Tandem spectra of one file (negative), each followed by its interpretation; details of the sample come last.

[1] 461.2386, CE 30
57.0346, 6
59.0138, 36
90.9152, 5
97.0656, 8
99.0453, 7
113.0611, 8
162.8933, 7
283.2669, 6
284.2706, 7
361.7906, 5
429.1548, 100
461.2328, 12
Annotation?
Ion formula probably C22H37O10-. A better scan would help confirm this. Much of the strong signal is not assigned to this ion. The spectrum may be mixed. It comes off at 6.3 min.

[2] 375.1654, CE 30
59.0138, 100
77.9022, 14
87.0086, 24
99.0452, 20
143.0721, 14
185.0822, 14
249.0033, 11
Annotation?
Ion formula probably C17H27O9-. The spectrum may be mixed. It comes off at 6.3 min.
Peak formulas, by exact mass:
- 185.0822 C9H13O4- loss of C8H14O5
- 143.0721 C7H11O3-
- 99.0452 C5H7O2-
- 87.0086 C3H3O3-
- 59.0138 C2H3O2-

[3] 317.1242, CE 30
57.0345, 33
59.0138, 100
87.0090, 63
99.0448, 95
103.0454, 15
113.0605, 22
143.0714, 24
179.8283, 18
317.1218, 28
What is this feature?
Ion formula probably C14H21O8-. The spectrum may be mixed. It comes off at 6.3 min.
Peak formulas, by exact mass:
- 317.1218 precursor
- 143.0714 C7H11O3- loss of C7H10O5
- 113.0605 C6H9O2-
- 99.0448 C5H7O2-
- 87.0090 C3H3O3-
- 59.0138 C2H3O2-
- 57.0345 C3H5O-

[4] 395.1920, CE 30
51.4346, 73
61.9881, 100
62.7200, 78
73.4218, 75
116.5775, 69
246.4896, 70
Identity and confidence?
Ion formula probably C17H31O10-. This ion alone may not settle the call. Much of the strong signal is not assigned to this ion. It comes off at 6.3 min.

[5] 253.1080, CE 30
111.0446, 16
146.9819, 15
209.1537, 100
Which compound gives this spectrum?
Ion formula probably C13H17O5-. This ion alone may not settle the call. The spectrum may be mixed. It comes off at 6.3 min.

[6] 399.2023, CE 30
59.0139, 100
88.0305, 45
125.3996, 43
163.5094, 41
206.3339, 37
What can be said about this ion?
Ion formula probably C20H31O8-. A better scan would help confirm this. The spectrum may be mixed. It comes off at 6.3 min.

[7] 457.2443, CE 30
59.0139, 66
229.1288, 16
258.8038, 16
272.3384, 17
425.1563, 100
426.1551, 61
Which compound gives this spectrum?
Ion formula probably C23H37O9-. This ion alone may not settle the call. Much of the strong signal is not assigned to this ion. It comes off at 6.3 min.

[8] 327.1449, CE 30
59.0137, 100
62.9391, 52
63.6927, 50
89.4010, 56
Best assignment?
Ion formula probably C16H23O7-. A better scan would help confirm this. The spectrum may be mixed. It comes off at 6.3 min.

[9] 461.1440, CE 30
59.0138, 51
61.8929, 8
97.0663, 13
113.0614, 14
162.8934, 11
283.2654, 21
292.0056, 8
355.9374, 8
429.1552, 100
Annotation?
Ranked ion formulas (unconfirmed): C23H25O10- 0.27. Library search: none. The spectrum may be mixed. It comes off at 6.3 min.

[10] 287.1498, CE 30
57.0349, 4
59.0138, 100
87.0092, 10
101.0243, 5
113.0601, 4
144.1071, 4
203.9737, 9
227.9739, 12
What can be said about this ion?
Ion formula probably C14H23O6-. The spectrum may be mixed. It comes off at 6.3 min.
Peak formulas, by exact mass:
- 113.0601 C6H9O2- loss of C8H14O4
- 101.0243 C4H5O3- loss of C10H18O3
- 87.0092 C3H3O3-
- 59.0138 C2H3O2-
- 57.0349 C3H5O-

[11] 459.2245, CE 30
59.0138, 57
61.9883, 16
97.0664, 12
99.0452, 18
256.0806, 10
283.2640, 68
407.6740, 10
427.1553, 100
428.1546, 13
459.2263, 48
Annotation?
No formula scored well. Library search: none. The spectrum may be mixed. It comes off at 6.3 min.

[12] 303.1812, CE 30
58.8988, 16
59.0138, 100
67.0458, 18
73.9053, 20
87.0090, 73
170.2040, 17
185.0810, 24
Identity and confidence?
Ion formula probably C15H27O6-. The spectrum may be mixed. It comes off at 6.3 min.
Peak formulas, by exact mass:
- 185.0810 C9H13O4- loss of C6H14O2
- 87.0090 C3H3O3-
- 59.0138 C2H3O2-

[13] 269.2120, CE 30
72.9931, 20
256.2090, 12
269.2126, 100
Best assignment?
The ion is C16H29O3-. A better scan would help confirm this. The spectrum may be mixed. It comes off at 6.3 min.
Peak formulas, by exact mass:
- 269.2126 precursor
- 72.9931 C2HO3- loss of C14H28

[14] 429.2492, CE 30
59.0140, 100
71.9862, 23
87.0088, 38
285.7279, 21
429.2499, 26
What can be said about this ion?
Ion formula probably C22H37O8-. It comes off at 6.3 min.
Peak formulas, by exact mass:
- 429.2499 precursor
- 87.0088 C3H3O3-
- 59.0140 C2H3O2-

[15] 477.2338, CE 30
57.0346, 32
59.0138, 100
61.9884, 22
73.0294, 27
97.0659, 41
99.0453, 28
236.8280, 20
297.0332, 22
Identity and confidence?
The ion is C22H37O11-. A better scan would help confirm this. The spectrum may be mixed. It comes off at 6.3 min.
Peak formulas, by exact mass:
- 99.0453 C5H7O2-
- 97.0659 C6H9O-
- 73.0294 C3H5O2-
- 59.0138 C2H3O2-
- 57.0346 C3H5O-

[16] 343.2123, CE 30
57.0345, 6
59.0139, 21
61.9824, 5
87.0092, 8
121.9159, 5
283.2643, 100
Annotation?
Ion formula probably C18H31O6-. A better scan would help confirm this. Much of the strong signal is not assigned to this ion. The spectrum may be mixed. It comes off at 6.3 min.

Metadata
Species: Caenorhabditis elegans
Instrument: Thermo Orbitrap ID-X Tribrid
Preparation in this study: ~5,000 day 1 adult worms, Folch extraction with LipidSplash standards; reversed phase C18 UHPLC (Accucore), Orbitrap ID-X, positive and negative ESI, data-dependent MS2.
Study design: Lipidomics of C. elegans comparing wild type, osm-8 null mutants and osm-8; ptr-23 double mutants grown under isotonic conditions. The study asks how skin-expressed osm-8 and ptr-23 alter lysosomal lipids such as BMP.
This injection: time: day 1 adult; material: whole worms (day 1 adults); genotype: wild type; medium: NGM plates with OP50, 51 mM NaCl; method: negative mode lipidomics, C18
Dataset: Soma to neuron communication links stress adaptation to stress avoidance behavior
